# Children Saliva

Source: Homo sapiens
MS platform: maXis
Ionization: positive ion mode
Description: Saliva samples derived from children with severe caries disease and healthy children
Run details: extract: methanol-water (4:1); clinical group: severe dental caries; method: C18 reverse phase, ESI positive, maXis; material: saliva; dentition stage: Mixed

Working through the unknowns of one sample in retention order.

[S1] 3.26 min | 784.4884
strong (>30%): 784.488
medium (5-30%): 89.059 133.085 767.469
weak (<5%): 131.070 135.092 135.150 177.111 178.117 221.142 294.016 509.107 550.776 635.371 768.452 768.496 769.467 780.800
Best ion formula, uncertain: C34H74NO18+. A better scan would help confirm this.

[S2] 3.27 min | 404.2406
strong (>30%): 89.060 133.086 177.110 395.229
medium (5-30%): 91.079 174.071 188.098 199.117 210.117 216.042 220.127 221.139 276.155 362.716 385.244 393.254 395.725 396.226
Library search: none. No confident formula. By mass alone: 89.060 C4H9O2+.

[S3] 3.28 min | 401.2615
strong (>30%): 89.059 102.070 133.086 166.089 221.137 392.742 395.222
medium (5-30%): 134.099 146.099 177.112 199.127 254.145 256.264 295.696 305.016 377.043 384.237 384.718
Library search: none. No confident formula. By mass alone: 133.086 C6H13O3+, 89.059 C4H9O2+.

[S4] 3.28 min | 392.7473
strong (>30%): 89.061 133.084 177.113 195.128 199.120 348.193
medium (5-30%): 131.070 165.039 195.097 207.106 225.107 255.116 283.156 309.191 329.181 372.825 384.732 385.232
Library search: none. No confident formula. By mass alone: 89.061 C4H9O2+.

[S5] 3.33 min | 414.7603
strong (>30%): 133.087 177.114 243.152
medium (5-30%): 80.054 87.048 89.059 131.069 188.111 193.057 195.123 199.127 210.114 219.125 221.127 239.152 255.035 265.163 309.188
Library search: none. No confident formula. By mass alone: 133.087 C6H13O3+, 89.059 C4H9O2+.

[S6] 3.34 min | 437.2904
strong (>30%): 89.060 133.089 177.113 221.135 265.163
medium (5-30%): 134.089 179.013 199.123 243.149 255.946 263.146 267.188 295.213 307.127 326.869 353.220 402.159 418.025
Best ion formula, uncertain: C25H41O6+. A better scan would help confirm this. Some main peaks are unassigned, so the spectrum may be mixed.

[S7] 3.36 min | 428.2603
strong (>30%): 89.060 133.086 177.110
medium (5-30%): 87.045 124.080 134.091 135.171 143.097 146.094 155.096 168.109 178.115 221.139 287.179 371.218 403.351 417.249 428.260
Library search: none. No confident formula. By mass alone: 89.060 C4H9O2+, 87.045 C4H7O2+.

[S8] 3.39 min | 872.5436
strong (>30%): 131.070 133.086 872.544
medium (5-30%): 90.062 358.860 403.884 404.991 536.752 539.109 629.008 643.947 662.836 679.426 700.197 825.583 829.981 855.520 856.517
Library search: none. No confident formula. Neutral losses: NH3 to 855.520. By mass alone: 133.086 C6H13O3+.

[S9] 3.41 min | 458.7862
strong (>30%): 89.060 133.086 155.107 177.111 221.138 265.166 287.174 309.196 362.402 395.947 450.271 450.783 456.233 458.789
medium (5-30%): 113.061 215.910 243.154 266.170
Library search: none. No confident formula. By mass alone: 155.107 C9H15O2+, 133.086 C6H13O3+, 89.060 C4H9O2+.

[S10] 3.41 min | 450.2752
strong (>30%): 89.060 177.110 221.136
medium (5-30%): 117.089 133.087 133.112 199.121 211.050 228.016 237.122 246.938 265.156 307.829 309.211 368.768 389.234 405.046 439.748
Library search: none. No confident formula. By mass alone: 133.087 C6H13O3+, 89.060 C4H9O2+.

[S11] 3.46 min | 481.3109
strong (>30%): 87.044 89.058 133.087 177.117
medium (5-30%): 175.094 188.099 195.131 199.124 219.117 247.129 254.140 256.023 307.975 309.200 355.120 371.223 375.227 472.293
Best ion formula, uncertain: C25H46NaO7+. This spectrum alone may not be enough to confirm it. Some main peaks are unassigned, so the spectrum may be mixed.

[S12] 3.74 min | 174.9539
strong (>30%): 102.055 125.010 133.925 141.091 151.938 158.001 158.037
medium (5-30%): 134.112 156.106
Reads as inorganic or metal-containing ion. A better scan would help confirm this. Estimated probability 0.77.

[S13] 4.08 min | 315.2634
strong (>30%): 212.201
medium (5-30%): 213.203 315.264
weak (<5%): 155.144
Tentatively 2-[3-(decanoylamino)propyl-dimethylazaniumyl]acetate, CCCCCCCCCC(=O)NCCC[N+](C)(C)CC(=O)[O-] (C17H34N2O3, [M+H]+). Estimated probability 0.54.
Peak assignments: m/z 315.264 C17H35N2O3+ precursor | m/z 212.201 C13H26NO+
Structure candidates for C17H34N2O3 [M+H]+, most likely first: 0.54 2-[3-(decanoylamino)propyl-dimethylazaniumyl]acetate, CCCCCCCCCC(=O)NCCC[N+](C)(C)CC(=O)[O-] | 0.46 not listed

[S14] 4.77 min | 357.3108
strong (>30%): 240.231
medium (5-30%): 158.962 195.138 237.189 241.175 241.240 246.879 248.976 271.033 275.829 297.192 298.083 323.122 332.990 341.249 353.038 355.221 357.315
Best ion formula, uncertain: C20H41N2O3+. Estimated probability 0.65.
Peak assignments: m/z 240.231 C15H30NO+ | m/z 195.138 C12H19O2+

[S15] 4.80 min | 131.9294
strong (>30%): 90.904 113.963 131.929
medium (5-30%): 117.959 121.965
Reads as inorganic or metal-containing ion. Estimated probability 0.80.

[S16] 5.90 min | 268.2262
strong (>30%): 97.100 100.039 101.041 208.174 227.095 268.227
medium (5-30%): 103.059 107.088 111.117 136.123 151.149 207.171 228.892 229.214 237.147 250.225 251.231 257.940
Best ion formula, uncertain: C16H30NO2+.

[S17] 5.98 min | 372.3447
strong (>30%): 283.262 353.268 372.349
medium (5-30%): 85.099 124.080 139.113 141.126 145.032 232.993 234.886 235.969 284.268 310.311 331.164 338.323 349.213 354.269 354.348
Best ion formula, uncertain: C22H46NO3+. A better scan would help confirm this. Estimated probability 0.72.
Peak assignments: m/z 372.349 C22H46NO3+ precursor | m/z 310.311 C20H40NO+ (loss of C2H6O2) | m/z 283.262 C18H35O2+ (loss of C4H11NO) | m/z 141.126 C9H17O+ | m/z 139.113 C9H15O+

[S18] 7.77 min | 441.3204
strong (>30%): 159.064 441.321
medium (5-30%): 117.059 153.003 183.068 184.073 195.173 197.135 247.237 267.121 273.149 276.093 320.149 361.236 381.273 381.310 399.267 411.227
Best ion formula, uncertain: C25H45O6+. A better scan would help confirm this. Some main peaks are unassigned, so the spectrum may be mixed.

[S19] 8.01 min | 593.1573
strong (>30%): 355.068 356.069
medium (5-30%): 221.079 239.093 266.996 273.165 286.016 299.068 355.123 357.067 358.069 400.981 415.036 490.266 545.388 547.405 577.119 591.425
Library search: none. No confident formula.

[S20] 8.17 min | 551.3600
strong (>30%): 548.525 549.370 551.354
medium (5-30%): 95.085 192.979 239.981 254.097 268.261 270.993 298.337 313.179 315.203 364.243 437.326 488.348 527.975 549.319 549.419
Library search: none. No confident formula. By mass alone: 95.085 C7H11+.

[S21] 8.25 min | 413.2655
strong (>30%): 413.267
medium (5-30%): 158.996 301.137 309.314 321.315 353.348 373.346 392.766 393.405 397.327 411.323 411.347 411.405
The ion is C24H38NaO4+. A better scan would help confirm this. Some main peaks are unassigned, so the spectrum may be mixed.

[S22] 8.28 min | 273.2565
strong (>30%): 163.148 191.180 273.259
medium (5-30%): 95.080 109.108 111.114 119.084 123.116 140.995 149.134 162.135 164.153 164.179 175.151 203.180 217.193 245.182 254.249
Best ion formula, uncertain: C20H33+. Estimated probability 0.79.
Peak assignments: m/z 273.259 C20H33+ precursor | m/z 203.180 C15H23+ (loss of C5H10) | m/z 191.180 C14H23+ (loss of C6H10) | m/z 163.148 C12H19+ | m/z 123.116 C9H15+ | m/z 119.084 C9H11+

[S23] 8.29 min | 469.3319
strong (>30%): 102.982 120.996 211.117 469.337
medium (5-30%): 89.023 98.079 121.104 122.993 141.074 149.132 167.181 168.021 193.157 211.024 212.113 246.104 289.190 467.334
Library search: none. No confident formula. By mass alone: 149.132 C11H17+, 89.023 C3H5O3+.

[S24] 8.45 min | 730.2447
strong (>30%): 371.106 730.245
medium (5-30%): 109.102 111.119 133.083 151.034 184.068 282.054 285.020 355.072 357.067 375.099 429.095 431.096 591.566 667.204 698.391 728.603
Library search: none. No confident formula. By mass alone: 109.102 C8H13+.

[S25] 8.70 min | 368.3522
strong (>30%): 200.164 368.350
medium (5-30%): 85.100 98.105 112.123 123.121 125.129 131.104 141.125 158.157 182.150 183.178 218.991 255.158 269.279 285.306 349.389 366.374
Best ion formula, uncertain: C23H46NO2+.
